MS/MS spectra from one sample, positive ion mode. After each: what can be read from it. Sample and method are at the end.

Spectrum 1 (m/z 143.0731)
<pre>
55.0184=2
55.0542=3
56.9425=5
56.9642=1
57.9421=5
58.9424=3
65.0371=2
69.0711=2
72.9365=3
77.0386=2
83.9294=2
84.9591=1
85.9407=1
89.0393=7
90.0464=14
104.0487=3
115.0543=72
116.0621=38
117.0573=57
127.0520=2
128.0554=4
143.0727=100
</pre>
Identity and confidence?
Losses from the precursor: HCN to 116.0621. Small ions: 115.0543 C9H7+. Formula: undetermined. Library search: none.

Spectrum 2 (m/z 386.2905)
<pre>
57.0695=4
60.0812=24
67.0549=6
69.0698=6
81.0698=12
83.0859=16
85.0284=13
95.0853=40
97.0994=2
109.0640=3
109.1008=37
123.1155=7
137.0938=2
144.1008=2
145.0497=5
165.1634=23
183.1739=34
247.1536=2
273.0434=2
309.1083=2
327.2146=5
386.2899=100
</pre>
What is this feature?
Ion C21H40NO5+, likely [M+H]+ of C21H39NO5; structure open.
Peak formulas, by exact mass: 57.0695 C4H9+ | 60.0812 C3H10N+ | 67.0549 C5H7+ | 69.0698 C5H9+ | 81.0698 C6H9+ | 83.0859 C6H11+ | 85.0284 C4H5O2+ | 95.0853 C7H11+ | 109.0640 C7H9O+ | 109.1008 C8H13+ | 144.1008 C7H14NO2+ | 145.0497 C6H9O4+ | 165.1634 C12H21+ | 183.1739 C12H23O+ | 247.1536 C12H23O5+ | 386.2899 C21H40NO5+ precursor

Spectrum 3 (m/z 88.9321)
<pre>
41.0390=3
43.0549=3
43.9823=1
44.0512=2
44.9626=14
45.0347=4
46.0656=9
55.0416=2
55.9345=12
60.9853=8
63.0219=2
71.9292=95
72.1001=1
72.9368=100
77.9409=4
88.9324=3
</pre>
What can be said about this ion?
Reads as inorganic or metal-containing ion.

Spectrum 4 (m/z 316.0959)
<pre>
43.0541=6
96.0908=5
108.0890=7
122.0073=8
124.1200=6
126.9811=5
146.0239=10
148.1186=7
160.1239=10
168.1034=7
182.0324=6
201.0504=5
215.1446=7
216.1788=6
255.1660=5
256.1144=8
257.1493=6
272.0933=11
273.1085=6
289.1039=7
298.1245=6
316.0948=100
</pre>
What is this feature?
Tentative composition C18H15NNaO3+. This ion alone may not settle the call.

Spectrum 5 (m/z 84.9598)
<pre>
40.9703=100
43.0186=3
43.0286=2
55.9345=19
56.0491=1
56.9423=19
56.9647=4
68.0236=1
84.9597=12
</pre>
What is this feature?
Reads as inorganic or metal-containing ion.

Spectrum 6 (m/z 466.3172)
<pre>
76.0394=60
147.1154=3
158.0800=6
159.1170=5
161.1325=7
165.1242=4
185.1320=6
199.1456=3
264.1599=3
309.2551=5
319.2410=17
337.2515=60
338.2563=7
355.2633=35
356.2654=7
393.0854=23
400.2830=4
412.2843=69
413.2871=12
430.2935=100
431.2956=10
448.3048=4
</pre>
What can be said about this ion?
Tentatively glycohyocholic acid, CC(CCC(=O)NCC(=O)O)C1CCC2C3C(O)C(O)C4CC(O)CCC4(C)C3CCC12C (C26H43NO6, [M+H]+). Likely class: Steroids and steroid derivatives.
Peak formulas, by exact mass: 76.0394 C2H6NO2+ | 158.0800 C7H12NO3+ | 159.1170 C12H15+ | 161.1325 C12H17+ | 185.1320 C14H17+ | 319.2410 C24H31+ | 337.2515 C24H33O+ | 355.2633 C24H35O2+ | 412.2843 C26H38NO3+ (3 H2O lost) | 430.2935 C26H40NO4+ (2 H2O lost) | 448.3048 C26H42NO5+ (H2O lost)
Structure candidates for C26H43NO6 [M+H]+, most likely first: glycohyocholic acid, CC(CCC(=O)NCC(=O)O)C1CCC2C3C(O)C(O)C4CC(O)CCC4(C)C3CCC12C 0.66 | something else 0.34

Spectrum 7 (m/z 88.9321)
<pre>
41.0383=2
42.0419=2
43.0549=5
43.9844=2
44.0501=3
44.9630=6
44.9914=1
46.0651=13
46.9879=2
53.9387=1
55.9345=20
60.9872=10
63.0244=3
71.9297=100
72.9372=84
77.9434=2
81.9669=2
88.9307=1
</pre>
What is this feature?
Reads as inorganic or metal-containing ion.

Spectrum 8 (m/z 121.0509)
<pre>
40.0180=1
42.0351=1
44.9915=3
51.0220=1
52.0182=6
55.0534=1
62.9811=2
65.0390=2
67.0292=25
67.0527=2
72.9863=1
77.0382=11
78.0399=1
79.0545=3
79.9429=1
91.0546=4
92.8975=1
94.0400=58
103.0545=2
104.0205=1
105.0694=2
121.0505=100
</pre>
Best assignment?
Tentatively Purine, c1ncc2nc[nH]c2n1 (C5H4N4, [M+H]+). This spectrum alone may not be enough to confirm it.
Peak formulas, by exact mass: 52.0182 C3H2N+ (C2H3N3 lost) | 67.0292 C3H3N2+ (C2H2N2 lost) | 94.0400 C4H4N3+ (HCN lost) | 121.0505 C5H5N4+ precursor
Structure candidates for C5H4N4 [M+H]+, most likely first: Purine, c1ncc2nc[nH]c2n1 0.59 | something else 0.41

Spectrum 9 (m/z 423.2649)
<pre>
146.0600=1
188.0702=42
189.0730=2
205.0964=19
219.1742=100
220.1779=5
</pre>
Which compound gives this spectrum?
Likely CC(C)(C)c1cc(CNC(Cc2c[nH]c3ccccc23)C(=O)O)cc(C(C)(C)C)c1O (C26H34N2O3, [M+H]+). Likely class: Carboxylic acids and derivatives.
Peak formulas, by exact mass: 188.0702 C11H10NO2+ | 205.0964 C11H13N2O2+ | 219.1742 C15H23O+
Structure candidates for C26H34N2O3 [M+H]+, most likely first: CC(C)(C)c1cc(CNC(Cc2c[nH]c3ccccc23)C(=O)O)cc(C(C)(C)C)c1O 0.74 | something else 0.26

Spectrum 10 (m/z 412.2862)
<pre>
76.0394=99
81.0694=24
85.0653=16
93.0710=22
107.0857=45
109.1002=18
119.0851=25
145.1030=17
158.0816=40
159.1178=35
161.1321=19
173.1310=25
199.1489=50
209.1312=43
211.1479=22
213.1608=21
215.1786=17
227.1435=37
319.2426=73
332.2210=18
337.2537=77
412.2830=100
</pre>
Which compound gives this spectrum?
Ion C26H38NO3+, likely [M+H-2H2O]+ of C26H41NO5; structure open. Likely class: Steroids and steroid derivatives.
Peak formulas, by exact mass: 76.0394 C2H6NO2+ | 81.0694 C6H9+ | 85.0653 C5H9O+ | 107.0857 C8H11+ | 109.1002 C8H13+ | 119.0851 C9H11+ | 158.0816 C7H12NO3+ | 161.1321 C12H17+ | 209.1312 C16H17+ | 211.1479 C16H19+ | 215.1786 C16H23+ | 227.1435 C16H19O+ | 319.2426 C24H31+ (C2H7NO3 lost) | 332.2210 C20H30NO3+ (C6H8 lost) | 412.2830 C26H38NO3+ precursor

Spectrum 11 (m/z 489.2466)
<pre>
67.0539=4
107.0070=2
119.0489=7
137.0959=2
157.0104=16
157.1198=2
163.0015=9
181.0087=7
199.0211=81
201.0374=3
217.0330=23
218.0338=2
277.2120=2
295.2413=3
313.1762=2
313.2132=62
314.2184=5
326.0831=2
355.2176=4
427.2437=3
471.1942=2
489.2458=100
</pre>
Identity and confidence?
Likely Androsterone glucuronide, CC12CCC3C(CCC4CC(OC5OC(C(=O)O)C(O)C(O)C5O)CCC43C)C1CCC2=O or a close isomer (C25H38O8, [M+Na]+). Likely class: Steroids and steroid derivatives.
Peak formulas, by exact mass: 67.0539 C5H7+ | 119.0489 C8H7O+ | 157.0104 C4H6NaO5+ | 199.0211 C6H8NaO6+ | 313.2132 C19H30NaO2+ | 489.2458 C25H38NaO8+ precursor
Structure candidates for C25H38O8 [M+Na]+, most likely first: Androsterone glucuronide, CC12CCC3C(CCC4CC(OC5OC(C(=O)O)C(O)C(O)C5O)CCC43C)C1CCC2=O 0.86 | 5alpha-dihydrotestosterone 17-O-(beta-glucuronate), CC12CCC(=O)CC1CCC1C2CCC2(C)C(OC3OC(C(=O)O)C(O)C(O)C3O)CCC12 0.05 | something else 0.09

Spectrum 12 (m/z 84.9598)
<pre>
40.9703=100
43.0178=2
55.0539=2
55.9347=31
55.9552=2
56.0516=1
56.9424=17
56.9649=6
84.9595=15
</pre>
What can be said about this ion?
Reads as inorganic or metal-containing ion.

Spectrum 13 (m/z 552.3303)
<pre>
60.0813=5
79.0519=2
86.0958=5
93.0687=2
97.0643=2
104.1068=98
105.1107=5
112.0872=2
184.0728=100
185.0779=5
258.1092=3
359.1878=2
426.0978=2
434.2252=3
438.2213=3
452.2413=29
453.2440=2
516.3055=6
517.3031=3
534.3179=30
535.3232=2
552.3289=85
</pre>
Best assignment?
A weak lead: LPC 18:2;O2, C26H50NO9P, [M+H]+.
Peak formulas, by exact mass: 60.0813 C3H10N+ | 86.0958 C5H12N+ | 104.1068 C5H14NO+ | 184.0728 C5H15NO4P+ | 452.2413 C20H39NO8P+ | 516.3055 C26H47NO7P+ (2 H2O lost) | 534.3179 C26H49NO8P+ (H2O lost) | 552.3289 C26H51NO9P+ precursor

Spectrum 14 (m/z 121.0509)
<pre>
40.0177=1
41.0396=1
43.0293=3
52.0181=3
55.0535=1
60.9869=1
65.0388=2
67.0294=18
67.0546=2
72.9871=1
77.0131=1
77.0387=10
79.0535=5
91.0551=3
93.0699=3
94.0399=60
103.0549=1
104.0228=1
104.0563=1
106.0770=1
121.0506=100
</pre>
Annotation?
Likely Purine, c1ncc2nc[nH]c2n1 (C5H4N4, [M+H]+).
Peak formulas, by exact mass: 52.0181 C3H2N+ (C2H3N3 lost) | 67.0294 C3H3N2+ (C2H2N2 lost) | 94.0399 C4H4N3+ (HCN lost) | 121.0506 C5H5N4+ precursor
Structure candidates for C5H4N4 [M+H]+, most likely first: Purine, c1ncc2nc[nH]c2n1 0.84 | something else 0.16

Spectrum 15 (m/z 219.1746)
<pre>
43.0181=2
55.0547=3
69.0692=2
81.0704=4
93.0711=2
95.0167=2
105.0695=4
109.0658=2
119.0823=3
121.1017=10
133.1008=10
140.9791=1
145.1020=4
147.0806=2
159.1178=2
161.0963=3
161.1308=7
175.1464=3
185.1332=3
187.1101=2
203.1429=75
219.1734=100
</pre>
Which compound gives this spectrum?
Tentatively 3,5-Di-tert-butyl-4-hydroxybenzyl alcohol, CC(C)(C)c1cc(CO)cc(C(C)(C)C)c1O (C15H24O2, [M+H-H2O]+). Likely class: Benzene and substituted derivatives.
Peak formulas, by exact mass: 81.0704 C6H9+ | 105.0695 C8H9+ | 121.1017 C9H13+ (C6H10O lost) | 133.1008 C10H13+ (C5H10O lost) | 145.1020 C11H13+ (C4H10O lost) | 203.1429 C14H19O+ (CH4 lost) | 219.1734 C15H23O+ precursor
Structure candidates for C15H24O2 [M+H-H2O]+, most likely first: 3,5-Di-tert-butyl-4-hydroxybenzyl alcohol, CC(C)(C)c1cc(CO)cc(C(C)(C)C)c1O 0.64 | 2,6-di-tert-butyl-4-methoxyphenol, COc1cc(C(C)(C)C)c(O)c(C(C)(C)C)c1 0.03 | something else 0.33

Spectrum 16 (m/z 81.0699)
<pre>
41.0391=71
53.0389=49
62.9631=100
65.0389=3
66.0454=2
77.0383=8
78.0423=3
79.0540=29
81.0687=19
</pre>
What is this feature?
Tentative composition C6H9+.

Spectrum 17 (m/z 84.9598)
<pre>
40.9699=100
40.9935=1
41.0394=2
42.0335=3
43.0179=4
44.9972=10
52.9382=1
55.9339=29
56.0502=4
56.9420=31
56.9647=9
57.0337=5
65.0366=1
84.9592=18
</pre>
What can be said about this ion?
Reads as inorganic or metal-containing ion.

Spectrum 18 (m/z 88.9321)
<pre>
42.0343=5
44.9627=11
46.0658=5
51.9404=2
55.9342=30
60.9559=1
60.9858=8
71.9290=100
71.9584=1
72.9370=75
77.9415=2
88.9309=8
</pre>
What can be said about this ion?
Reads as inorganic or metal-containing ion.

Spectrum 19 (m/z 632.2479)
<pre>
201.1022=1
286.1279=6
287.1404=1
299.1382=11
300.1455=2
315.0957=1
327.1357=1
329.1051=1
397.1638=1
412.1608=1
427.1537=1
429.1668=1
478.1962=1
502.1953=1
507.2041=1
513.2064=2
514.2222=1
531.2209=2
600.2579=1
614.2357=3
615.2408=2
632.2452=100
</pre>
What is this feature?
Losses from the precursor: H2O to 614.2357. Formula: undetermined. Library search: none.

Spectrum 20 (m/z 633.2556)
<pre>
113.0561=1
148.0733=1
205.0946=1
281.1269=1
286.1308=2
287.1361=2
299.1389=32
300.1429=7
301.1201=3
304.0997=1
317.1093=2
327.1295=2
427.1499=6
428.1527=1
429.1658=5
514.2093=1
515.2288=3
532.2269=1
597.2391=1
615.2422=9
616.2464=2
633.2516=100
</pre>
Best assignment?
Tentative composition C33H37N4O9+.
Peak formulas, by exact mass: 299.1389 C17H19N2O3+ | 317.1093 C11H17N4O7+ | 327.1295 C13H19N4O6+ | 427.1499 C22H23N2O7+ | 429.1658 C22H25N2O7+ | 615.2422 C33H35N4O8+ (H2O lost) | 633.2516 C33H37N4O9+ precursor

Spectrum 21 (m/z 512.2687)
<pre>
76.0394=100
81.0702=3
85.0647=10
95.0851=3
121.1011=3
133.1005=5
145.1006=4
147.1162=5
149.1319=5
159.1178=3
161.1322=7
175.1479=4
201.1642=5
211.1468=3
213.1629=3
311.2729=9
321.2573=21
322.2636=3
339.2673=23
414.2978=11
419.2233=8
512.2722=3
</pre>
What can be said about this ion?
Ion C26H42NO7S+, likely [M+H]+ of C26H41NO7S; structure open. Likely class: Steroids and steroid derivatives.
Peak formulas, by exact mass: 76.0394 C2H6NO2+ | 85.0647 C5H9O+ | 133.1005 C10H13+ | 147.1162 C11H15+ | 149.1319 C11H17+ | 161.1322 C12H17+ | 201.1642 C15H21+ | 311.2729 C23H35+ | 321.2573 C24H33+ | 339.2673 C24H35O+ | 419.2233 C24H35O4S+ (C2H7NO3 lost) | 512.2722 C26H42NO7S+ precursor
Structure candidates, most likely first: CC(CCC(=O)NCC(=O)O)C1CCC2C3CC=C4CC(OS(=O)(=O)O)CCC4(C)C3CCC12C as [M+H]+ 0.27 | CC(CCC(=O)NCC(=O)O)C1CCC2C3C(O)CC4CC(OS(=O)(=O)O)CCC4(C)C3CCC12C as [M+H-H2O]+ 0.05 | something else 0.68

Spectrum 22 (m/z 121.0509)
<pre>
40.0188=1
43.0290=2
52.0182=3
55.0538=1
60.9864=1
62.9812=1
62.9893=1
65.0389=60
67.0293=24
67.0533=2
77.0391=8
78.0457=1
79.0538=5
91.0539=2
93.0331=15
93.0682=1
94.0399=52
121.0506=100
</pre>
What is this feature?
Tentative composition C5H5N4+. This spectrum alone may not be enough to confirm it.

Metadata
Sample origin: Homo sapiens
Mass spectrometer: 6545 Q-TOF LC/MS
This injection: dose: 40 uL injection
Title: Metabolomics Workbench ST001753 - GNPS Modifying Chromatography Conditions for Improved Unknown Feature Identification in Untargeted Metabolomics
